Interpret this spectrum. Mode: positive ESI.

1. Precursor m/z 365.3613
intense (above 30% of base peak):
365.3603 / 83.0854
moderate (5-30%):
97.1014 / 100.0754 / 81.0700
Best ion formula, uncertain: C24H46NO+. What was isolated is the M+1 isotope of that ion. Observed at 1037 s.

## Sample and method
Organism: Burkholderia
Acquired on: impact
Preparation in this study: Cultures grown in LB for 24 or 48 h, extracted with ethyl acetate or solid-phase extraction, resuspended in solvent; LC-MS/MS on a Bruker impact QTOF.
Time: 48 h
Extract: solid-phase extraction
Strain: Burkholderia cenocepacia K56-2
Medium: LB
Study: Burkholderia trimethoprim LB
MassIVE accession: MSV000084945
